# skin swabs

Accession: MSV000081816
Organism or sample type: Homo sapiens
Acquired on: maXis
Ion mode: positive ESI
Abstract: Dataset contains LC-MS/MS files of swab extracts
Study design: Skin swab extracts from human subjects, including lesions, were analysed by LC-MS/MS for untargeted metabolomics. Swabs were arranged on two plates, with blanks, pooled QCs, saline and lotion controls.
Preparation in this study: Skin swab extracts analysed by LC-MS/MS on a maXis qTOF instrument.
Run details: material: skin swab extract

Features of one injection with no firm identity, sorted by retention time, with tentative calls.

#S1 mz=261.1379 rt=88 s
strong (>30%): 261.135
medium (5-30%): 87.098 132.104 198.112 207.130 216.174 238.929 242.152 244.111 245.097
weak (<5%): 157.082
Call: Losses from the precursor: NH3 to 244.111. Low-mass fragments fit 132.104 C6H14NO2+.

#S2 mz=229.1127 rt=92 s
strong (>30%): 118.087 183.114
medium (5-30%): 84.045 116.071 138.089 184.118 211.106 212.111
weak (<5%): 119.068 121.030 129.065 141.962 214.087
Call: Low-mass fragments fit 84.045 C4H6NO+.

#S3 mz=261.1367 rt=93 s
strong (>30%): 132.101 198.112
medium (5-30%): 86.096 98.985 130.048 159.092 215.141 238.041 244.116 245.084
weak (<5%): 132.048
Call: Low-mass fragments fit 86.096 C5H12N+. Candidate ion formulas, none certain: C13H17N4O2+ (65% of fragment height).

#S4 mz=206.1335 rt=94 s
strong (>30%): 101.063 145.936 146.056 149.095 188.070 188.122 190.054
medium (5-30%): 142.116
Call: Losses from the precursor: H2O to 188.122, CH2O2 + H2O to 142.116.

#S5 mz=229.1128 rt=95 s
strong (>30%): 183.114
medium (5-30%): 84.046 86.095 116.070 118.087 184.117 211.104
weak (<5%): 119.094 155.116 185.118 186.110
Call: Low-mass fragments fit 86.095 C5H12N+, 84.046 C4H6NO+.

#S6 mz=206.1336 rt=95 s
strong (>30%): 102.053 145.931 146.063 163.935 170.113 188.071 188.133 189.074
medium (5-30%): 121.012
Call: Losses from the precursor: 2 H2O to 170.113.

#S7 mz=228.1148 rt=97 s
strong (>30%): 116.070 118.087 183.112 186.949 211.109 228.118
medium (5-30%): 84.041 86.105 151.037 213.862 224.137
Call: No confident match or formula.

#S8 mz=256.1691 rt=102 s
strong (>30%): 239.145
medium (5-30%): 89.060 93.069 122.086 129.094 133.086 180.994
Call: Candidate ion formulas, none certain: C17H22NO+ (44% of fragment height). If right, neutral C17H21NO, [M+H]+. If C17H22NO+: assigned ions: 239.145 C17H19O+, 93.069 C7H9+.

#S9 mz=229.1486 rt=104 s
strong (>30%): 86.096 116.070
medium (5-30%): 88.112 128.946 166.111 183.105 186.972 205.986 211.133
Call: Low-mass fragments fit 88.112 C5H14N+, 86.096 C5H12N+. Commonly read as 86.096 (leucine or isoleucine immonium), though other structures fit.

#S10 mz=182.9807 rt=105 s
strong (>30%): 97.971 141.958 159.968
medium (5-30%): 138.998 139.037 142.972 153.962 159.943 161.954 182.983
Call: Reads as inorganic or metal-containing ion. This scan alone may not settle the call. (p = 0.78)

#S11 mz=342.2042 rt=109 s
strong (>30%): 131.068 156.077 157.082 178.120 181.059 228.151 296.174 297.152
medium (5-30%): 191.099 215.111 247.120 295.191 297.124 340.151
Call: Candidate ion formulas, none certain: C21H28NO3+ (63% of fragment height).

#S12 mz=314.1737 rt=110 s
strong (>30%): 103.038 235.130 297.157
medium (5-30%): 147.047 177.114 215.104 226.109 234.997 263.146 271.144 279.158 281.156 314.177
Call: Best ion formula, uncertain: C19H24NO3+. This scan alone may not settle the call. Much of the strong signal is not assigned to this ion.

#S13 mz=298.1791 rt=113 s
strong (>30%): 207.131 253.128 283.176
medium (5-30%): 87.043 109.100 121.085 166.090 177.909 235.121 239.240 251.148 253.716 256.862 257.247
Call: Low-mass fragments fit 121.085 C5H13O3+, 87.043 C4H7O2+.

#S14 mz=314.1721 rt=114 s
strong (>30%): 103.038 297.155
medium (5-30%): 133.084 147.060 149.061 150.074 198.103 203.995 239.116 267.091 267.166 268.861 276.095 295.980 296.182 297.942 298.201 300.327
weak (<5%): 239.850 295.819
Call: Best ion formula, uncertain: C19H24NO3+. This scan alone may not settle the call. Much of the strong signal is not assigned to this ion.

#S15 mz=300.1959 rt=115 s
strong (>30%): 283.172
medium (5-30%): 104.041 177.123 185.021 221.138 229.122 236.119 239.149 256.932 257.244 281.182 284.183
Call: Best ion formula, uncertain: C19H26NO2+. This scan alone may not settle the call.
